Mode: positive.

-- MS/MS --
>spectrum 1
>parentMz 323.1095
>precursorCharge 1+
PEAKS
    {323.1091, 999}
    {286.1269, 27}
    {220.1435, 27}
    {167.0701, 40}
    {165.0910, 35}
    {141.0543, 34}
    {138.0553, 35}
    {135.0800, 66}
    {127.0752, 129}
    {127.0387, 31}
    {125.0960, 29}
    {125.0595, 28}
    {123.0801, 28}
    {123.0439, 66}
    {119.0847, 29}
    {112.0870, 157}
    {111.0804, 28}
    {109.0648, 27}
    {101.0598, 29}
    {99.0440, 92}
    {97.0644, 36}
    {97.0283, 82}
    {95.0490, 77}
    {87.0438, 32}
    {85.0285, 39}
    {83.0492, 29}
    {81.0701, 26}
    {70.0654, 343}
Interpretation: Small ions: 87.0438 C4H7O2+, 85.0285 C4H5O2+, 81.0701 C6H9+, 70.0654 C4H8N+. Eluted at 0.6 min.

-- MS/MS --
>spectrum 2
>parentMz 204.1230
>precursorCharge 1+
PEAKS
    {187.0966, 322} C9H15O4+ (loss of NH3)
    {185.0809, 112}
    {170.0894, 86}
    {169.0860, 716} C9H13O3+ (loss of H2O + NH3)
    {167.0703, 91}
    {155.1065, 68}
    {151.0753, 149} C9H11O2+ (loss of 2 H2O + NH3)
    {149.0598, 103}
    {143.0702, 96} C7H11O3+ (loss of C2H7NO)
    {142.0944, 102}
    {141.0910, 999} C8H13O2+ (loss of CH5NO2)
    {139.0754, 152} C8H11O2+ (loss of CH7NO2)
    {127.0753, 376} C7H11O2+ (loss of C2H7NO2)
    {125.0597, 136} C7H9O2+ (loss of C2H9NO2)
    {123.0804, 222}
    {121.0647, 169} C8H9O+ (loss of CH9NO3)
    {113.0960, 59} C7H13O+ (loss of C2H5NO3)
    {111.0440, 70} C6H7O2+ (loss of C3H11NO2)
    {109.0648, 451} C7H9O+ (loss of C2H9NO3)
    {101.0595, 59} C5H9O2+
    {99.0804, 196} C6H11O+
    {99.0440, 54} C5H7O2+
    {97.0648, 167} C6H9O+
    {95.0854, 112} C7H11+
    {85.0285, 85} C4H5O2+
    {81.0700, 387} C6H9+
    {79.0545, 66} C6H7+
    {55.0183, 56} C3H3O+
Interpretation: Ion C9H18NO4+, likely [M+NH4]+ of C9H14O4; structure open. Eluted at 0.7 min.

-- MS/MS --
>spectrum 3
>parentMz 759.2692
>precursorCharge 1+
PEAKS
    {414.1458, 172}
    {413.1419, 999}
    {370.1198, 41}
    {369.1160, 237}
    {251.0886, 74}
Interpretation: Candidate ion formulas, none certain: C32H48NaO19+ (score 0.09, explains 97%). Eluted at 0.7 min.

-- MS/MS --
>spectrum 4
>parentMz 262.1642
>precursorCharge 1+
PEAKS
    {233.0695, 295}
    {227.0913, 453}
    {215.0587, 474}
    {209.1174, 434} C12H17O3+ (loss of 2 H2O + NH3)
    {209.0814, 333}
    {199.0950, 447}
    {191.1068, 431} C12H15O2+ (loss of H9NO3)
    {181.0861, 521} C10H13O3+ (loss of C2H11NO2)
    {176.1182, 999}
    {174.1022, 427}
    {167.0704, 366} C9H11O3+ (loss of C3H13NO2)
    {166.0862, 529} C9H12NO2+ (loss of C3H12O3)
    {163.0754, 420} C10H11O2+ (loss of C2H13NO3)
    {151.0754, 288} C9H11O2+
    {139.0755, 451} C8H11O2+
    {125.0597, 298} C7H9O2+
    {111.0441, 281} C6H7O2+
    {109.0647, 337} C7H9O+
    {101.0599, 311} C5H9O2+
    {99.0442, 692} C5H7O2+
    {98.0601, 300}
    {97.0646, 348} C6H9O+
    {97.0284, 310} C5H5O2+
    {95.0491, 483} C6H7O+
    {85.0286, 314} C4H5O2+
    {83.0493, 421} C5H7O+
    {81.0700, 485} C6H9+
    {70.0654, 384}
Interpretation: Composition C12H24NO5+; not identified further. A better scan would help confirm this. Eluted at 0.6 min.

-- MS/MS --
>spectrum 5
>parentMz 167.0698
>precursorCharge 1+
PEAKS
    {167.0703, 999} precursor
    {152.0466, 25} C8H8O3+•
    {149.0598, 83} C9H9O2+ (loss of H2O)
    {140.0704, 49}
    {139.0754, 38} C8H11O2+ (loss of CO)
    {126.0548, 20}
    {125.0599, 66} C7H9O2+ (loss of C2H2O)
    {124.0526, 29} C7H8O2+•
    {123.0441, 83} C7H7O2+ (loss of C2H4O)
    {121.1012, 25}
    {121.0648, 177} C8H9O+ (loss of CH2O2)
    {111.0804, 23} C7H11O+ (loss of C2O2)
    {109.0648, 38} C7H9O+ (loss of C2H2O2)
    {107.0856, 36}
    {107.0491, 75} C7H7O+ (loss of C2H4O2)
    {105.0391, 23}
    {101.0233, 21} C4H5O3+ (loss of C5H6)
    {97.0648, 29} C6H9O+ (loss of C3H2O2)
    {95.0491, 38} C6H7O+ (loss of C3H4O2)
    {93.0699, 106} C7H9+ (loss of C2H2O3)
    {91.0542, 34} C7H7+ (loss of C2H4O3)
    {85.0285, 58} C4H5O2+ (loss of C5H6O)
    {84.9598, 88}
    {81.0700, 21} C6H9+ (loss of C3H2O3)
    {79.0544, 81} C6H7+ (loss of C3H4O3)
    {67.0546, 19} C5H7+
    {56.9652, 26}
    {55.0183, 40} C3H3O+
Interpretation: Ion C9H11O3+, likely [M+H]+ of C9H10O3; structure open. Eluted at 0.6 min.

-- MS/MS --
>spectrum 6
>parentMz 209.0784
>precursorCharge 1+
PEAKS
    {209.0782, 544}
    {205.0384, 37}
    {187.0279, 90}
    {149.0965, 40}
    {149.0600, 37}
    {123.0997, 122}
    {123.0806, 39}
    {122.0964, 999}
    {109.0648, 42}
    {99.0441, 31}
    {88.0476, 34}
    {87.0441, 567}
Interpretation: Composition C9H14NaO4+; not identified further. Another ion of the same compound would help confirm this. Eluted at 0.7 min.

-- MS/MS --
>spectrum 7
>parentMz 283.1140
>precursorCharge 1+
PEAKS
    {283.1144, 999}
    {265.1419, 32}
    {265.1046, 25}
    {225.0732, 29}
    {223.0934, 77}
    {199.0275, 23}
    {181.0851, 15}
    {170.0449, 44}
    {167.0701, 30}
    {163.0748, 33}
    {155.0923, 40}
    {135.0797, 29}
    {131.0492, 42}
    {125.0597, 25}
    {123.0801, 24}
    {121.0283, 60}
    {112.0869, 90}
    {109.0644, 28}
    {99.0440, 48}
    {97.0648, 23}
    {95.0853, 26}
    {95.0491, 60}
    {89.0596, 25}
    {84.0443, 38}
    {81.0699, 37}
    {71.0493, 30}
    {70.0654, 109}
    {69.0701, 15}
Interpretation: Precursor loses H2O to 265.1046, C2H4O2 to 223.0934. Small ions: 95.0853 C7H11+, 89.0596 C4H9O2+, 84.0443 C4H6NO+, 81.0699 C6H9+, 70.0654 C4H8N+, 69.0701 C5H9+. Eluted at 0.7 min.

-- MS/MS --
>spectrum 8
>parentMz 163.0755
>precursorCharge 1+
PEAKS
    {163.0754, 355} precursor
    {139.9822, 329}
    {135.0805, 121}
    {131.0490, 38}
    {127.0754, 146}
    {121.0647, 40} C8H9O+ (loss of C2H2O)
    {117.0696, 38}
    {117.0548, 31}
    {116.9661, 138}
    {107.0855, 43} C8H11+ (loss of C2O2)
    {106.0368, 96}
    {105.0335, 999} C7H5O+ (loss of C3H6O)
    {99.0804, 57}
    {95.0491, 30}
    {93.0698, 34}
    {85.0285, 52} C4H5O2+ (loss of C6H6)
    {81.0699, 44} C6H9+ (loss of C4H2O2)
    {80.9452, 58}
    {71.0495, 51} C4H7O+ (loss of C6H4O)
    {69.0338, 37}
    {56.9653, 59}
Interpretation: Ion C10H11O2+, likely [M+H]+ of C10H10O2; structure open. Eluted at 0.7 min.
Chance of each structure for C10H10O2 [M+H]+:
- Benzoylacetone, CC(=O)CC(=O)c1ccccc1: 0.07
- Allyl benzoate, C=CCOC(=O)c1ccccc1: 0.07
- none of these: 0.86

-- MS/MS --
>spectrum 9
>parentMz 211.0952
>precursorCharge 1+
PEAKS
    {211.0943, 294} precursor
    {193.0853, 49} C11H13O3+ (loss of H2O)
    {187.0278, 60}
    {181.0860, 105} C10H13O3+ (loss of CH2O)
    {168.0739, 108}
    {167.0704, 999} C9H11O3+ (loss of C2H4O)
    {166.0976, 138}
    {151.0753, 52} C9H11O2+ (loss of C2H4O2)
    {150.0633, 80}
    {149.0598, 766} C9H9O2+ (loss of C2H6O2)
    {123.0440, 45} C7H7O2+ (loss of C4H8O2)
    {121.0647, 55} C8H9O+ (loss of C3H6O3)
    {109.0647, 33}
    {106.0365, 31}
    {105.0335, 409} C7H5O+
    {99.0441, 55} C5H7O2+
    {95.0855, 31}
    {95.0492, 48} C6H7O+
    {93.0698, 33}
    {70.0655, 31}
Interpretation: Ion C11H15O4+, likely [M+H]+ of C11H14O4; structure open. Eluted at 0.7 min.
Chance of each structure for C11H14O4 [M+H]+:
- 2-(2-Hydroxyethoxy)ethyl benzoate, O=C(OCCOCCO)c1ccccc1: 0.48
- none of these: 0.52

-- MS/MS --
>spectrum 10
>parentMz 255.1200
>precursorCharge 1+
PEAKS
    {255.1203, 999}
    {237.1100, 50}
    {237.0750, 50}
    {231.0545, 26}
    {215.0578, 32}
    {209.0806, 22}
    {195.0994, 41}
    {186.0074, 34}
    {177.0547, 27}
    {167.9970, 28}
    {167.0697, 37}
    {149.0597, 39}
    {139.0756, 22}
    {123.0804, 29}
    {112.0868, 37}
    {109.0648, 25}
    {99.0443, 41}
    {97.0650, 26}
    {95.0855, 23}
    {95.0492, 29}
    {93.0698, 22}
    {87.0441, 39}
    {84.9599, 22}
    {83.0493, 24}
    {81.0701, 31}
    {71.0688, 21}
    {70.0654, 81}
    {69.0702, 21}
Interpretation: Precursor loses H2O to 237.1100, C2H4O2 to 195.0994. Small ions: 95.0855 C7H11+, 93.0698 C7H9+, 87.0441 C4H7O2+, 81.0701 C6H9+, 70.0654 C4H8N+, 69.0702 C5H9+. Eluted at 0.7 min.

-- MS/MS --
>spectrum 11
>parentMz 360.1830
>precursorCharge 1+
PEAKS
    {341.1286, 32}
    {301.1366, 466}
    {258.1295, 163} C19H16N+
    {219.0547, 39}
    {215.0588, 165} C12H9NO3+•
    {203.0537, 129}
    {203.0303, 36}
    {185.0811, 144} C9H13O4+
    {181.0844, 42}
    {181.0491, 103} C9H9O4+
    {167.0702, 109} C9H11O3+
    {164.0787, 113}
    {163.0752, 999} C10H11O2+
    {157.0838, 45}
    {149.0597, 39}
    {145.0496, 497} C6H9O4+
    {140.0682, 72}
    {129.0181, 196} C5H5O4+
    {127.0390, 280} C6H7O3+
    {123.0439, 35}
    {112.0872, 94}
    {105.0335, 413} C7H5O+
    {99.0441, 34}
    {97.0283, 130} C5H5O2+
    {85.0285, 533} C4H5O2+
    {71.0494, 33}
    {70.0654, 132}
    {69.0338, 39}
Interpretation: Composition C20H26NO5+; not identified further. Class: Benzene and substituted derivatives. A better scan would help confirm this. Eluted at 0.6 min.
Chance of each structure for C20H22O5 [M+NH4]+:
- Di(propylene glycol) dibenzoate, CC(COCC(C)OC(=O)c1ccccc1)OC(=O)c1ccccc1: 0.25
- 2-(2-benzoyloxypropoxy)propyl benzoate, CC(COC(=O)c1ccccc1)OCC(C)OC(=O)c1ccccc1: 0.18
- 3-(3-benzoyloxypropoxy)propyl benzoate, O=C(OCCCOCCCOC(=O)c1ccccc1)c1ccccc1: 0.13
- 2-(1-benzoyloxypropan-2-yloxy)propyl benzoate, CC(COC(=O)c1ccccc1)OC(C)COC(=O)c1ccccc1: 0.07
- none of these: 0.37

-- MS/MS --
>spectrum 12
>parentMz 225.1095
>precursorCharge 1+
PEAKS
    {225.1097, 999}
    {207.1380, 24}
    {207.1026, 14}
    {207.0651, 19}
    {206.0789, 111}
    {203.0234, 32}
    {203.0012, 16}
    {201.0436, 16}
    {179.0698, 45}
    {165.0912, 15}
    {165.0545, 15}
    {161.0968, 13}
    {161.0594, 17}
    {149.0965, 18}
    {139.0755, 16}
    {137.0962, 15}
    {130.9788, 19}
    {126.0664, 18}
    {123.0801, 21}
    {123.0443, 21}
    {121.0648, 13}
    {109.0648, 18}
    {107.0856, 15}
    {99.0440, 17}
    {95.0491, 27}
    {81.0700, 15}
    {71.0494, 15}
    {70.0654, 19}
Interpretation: Small ions: 81.0700 C6H9+, 70.0654 C4H8N+. Eluted at 0.7 min.

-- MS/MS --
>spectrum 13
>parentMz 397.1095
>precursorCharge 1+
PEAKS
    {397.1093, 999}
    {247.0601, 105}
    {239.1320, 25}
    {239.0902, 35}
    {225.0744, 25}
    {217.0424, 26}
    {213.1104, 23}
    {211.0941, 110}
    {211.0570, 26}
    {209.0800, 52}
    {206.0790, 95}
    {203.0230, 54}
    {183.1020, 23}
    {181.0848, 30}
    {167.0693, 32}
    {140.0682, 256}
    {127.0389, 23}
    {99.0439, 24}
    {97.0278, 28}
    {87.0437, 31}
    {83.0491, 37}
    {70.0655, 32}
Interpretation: Small ions: 87.0437 C4H7O2+, 70.0655 C4H8N+. Eluted at 0.7 min.

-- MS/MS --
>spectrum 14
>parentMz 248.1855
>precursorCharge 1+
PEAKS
    {215.0892, 209}
    {213.1116, 432}
    {213.0765, 226}
    {195.1018, 934}
    {185.1175, 825} C10H17O3+ (loss of C2H9NO)
    {184.0967, 207}
    {177.0912, 431}
    {169.0858, 201}
    {167.1068, 665} C10H15O2+ (loss of C2H11NO2)
    {167.0704, 213}
    {165.0907, 266}
    {155.1067, 999} C9H15O2+ (loss of C3H11NO2)
    {155.0708, 246}
    {153.0917, 250} C9H13O2+ (loss of C3H13NO2)
    {149.0963, 428} C10H13O+ (loss of C2H13NO3)
    {137.0600, 381}
    {135.0802, 249}
    {127.0752, 530} C7H11O2+
    {125.0961, 238}
    {125.0597, 423} C7H9O2+
    {118.0864, 285}
    {109.0649, 812} C7H9O+
    {107.0853, 233} C8H11+
    {99.0440, 261} C5H7O2+
    {97.0649, 402} C6H9O+
    {95.0857, 257} C7H11+
    {95.0491, 208} C6H7O+
    {93.0698, 213} C7H9+
Interpretation: Best ion formula, uncertain: C12H26NO4+. Eluted at 0.7 min.

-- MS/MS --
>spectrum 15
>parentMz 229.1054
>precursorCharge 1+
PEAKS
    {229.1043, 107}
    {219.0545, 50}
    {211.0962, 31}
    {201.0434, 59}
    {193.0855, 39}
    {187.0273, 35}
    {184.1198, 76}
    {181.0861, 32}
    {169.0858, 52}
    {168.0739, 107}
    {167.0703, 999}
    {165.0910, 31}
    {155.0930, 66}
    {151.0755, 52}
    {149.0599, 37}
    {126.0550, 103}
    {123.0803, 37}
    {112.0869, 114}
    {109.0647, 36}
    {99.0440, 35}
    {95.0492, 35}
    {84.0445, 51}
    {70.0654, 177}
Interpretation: Small ions: 84.0445 C4H6NO+, 70.0654 C4H8N+. Eluted at 0.6 min.

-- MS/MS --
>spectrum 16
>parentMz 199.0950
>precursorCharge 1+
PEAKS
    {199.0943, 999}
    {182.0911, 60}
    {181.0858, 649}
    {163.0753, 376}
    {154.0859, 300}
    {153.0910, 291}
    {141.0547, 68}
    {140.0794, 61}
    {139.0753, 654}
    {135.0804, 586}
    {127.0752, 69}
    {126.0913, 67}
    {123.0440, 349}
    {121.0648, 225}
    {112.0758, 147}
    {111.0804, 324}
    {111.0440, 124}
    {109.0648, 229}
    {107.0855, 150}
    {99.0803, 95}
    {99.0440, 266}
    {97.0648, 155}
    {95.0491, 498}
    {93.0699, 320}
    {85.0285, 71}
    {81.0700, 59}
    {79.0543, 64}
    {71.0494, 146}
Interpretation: Precursor loses H2O to 181.0858. Small ions: 107.0855 C8H11+, 93.0699 C7H9+, 85.0285 C4H5O2+, 81.0700 C6H9+, 79.0543 C6H7+. Eluted at 0.6 min.

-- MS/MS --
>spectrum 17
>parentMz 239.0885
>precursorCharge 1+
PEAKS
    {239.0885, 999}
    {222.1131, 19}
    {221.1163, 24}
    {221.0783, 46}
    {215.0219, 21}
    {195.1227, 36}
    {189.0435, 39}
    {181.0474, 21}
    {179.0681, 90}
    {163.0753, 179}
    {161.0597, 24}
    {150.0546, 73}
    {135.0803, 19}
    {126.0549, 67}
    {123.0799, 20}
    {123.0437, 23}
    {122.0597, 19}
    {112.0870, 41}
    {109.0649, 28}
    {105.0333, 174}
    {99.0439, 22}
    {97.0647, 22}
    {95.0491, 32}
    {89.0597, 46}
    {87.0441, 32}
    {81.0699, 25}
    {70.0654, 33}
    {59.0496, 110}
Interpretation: Precursor loses H2O to 221.0783, C2H4O2 to 179.0681. Small ions: 89.0597 C4H9O2+, 87.0441 C4H7O2+, 81.0699 C6H9+, 59.0496 C3H7O+. Candidate ion formulas, none certain: C6H16N4O4P+ (score 0.24, explains 92%). Eluted at 0.6 min.

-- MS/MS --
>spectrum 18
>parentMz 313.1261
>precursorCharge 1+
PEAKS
    {313.1257, 999} precursor
    {296.1156, 20}
    {295.1172, 26} C14H16N4NaO2+ (loss of H2O)
    {281.1081, 20}
    {253.1048, 29} C12H14N4NaO+ (loss of C2H4O2)
    {215.0577, 19}
    {209.1170, 24} C12H17O3+
    {205.0384, 58}
    {187.0277, 157}
    {167.0706, 27} C9H11O3+
    {151.0390, 77} C8H7O3+
    {140.0684, 24} C5H11NNaO2+
    {125.0960, 31}
    {121.1012, 23}
    {115.0757, 26} C6H11O2+
    {112.0871, 95} C5H10N3+
    {111.0805, 24} C7H11O+
    {109.0651, 28} C7H9O+
    {107.0857, 23} C8H11+
    {99.0438, 47} C5H7O2+
    {97.0283, 20} C5H5O2+
    {95.0854, 24} C7H11+
    {87.0441, 22} C4H7O2+
    {85.0649, 21} C5H9O+
    {84.0445, 53} C4H6NO+
    {71.0859, 22} C5H11+
    {70.0655, 190} C4H8N+
    {69.0338, 26} C4H5O+
Interpretation: Best ion formula, uncertain: C14H18N4NaO3+. Another ion of the same compound would help confirm this. Eluted at 0.7 min.

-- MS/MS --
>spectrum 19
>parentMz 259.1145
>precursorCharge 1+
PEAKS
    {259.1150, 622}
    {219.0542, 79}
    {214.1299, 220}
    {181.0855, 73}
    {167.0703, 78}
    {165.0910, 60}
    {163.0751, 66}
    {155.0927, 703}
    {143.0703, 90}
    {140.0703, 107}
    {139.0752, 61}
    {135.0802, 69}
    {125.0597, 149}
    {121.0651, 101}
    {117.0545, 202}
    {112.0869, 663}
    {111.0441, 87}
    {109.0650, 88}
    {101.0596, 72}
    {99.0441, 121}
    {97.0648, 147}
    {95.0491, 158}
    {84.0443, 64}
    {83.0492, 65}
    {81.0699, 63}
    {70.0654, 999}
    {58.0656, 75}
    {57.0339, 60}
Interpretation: Small ions: 117.0545 C5H9O3+, 84.0443 C4H6NO+, 81.0699 C6H9+, 58.0656 C3H8N+, 57.0339 C3H5O+. Eluted at 0.7 min.

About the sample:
Sample origin: Homo sapiens
Acquired on: Q Exactive
Study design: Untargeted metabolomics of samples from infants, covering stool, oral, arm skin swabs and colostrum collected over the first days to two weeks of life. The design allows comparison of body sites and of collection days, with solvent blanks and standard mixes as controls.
Sample metadata: time: day 2; extract: ethanol-water (9:1); material: oral cavity swab; method: C18 reverse phase, positive ESI, Q Exactive
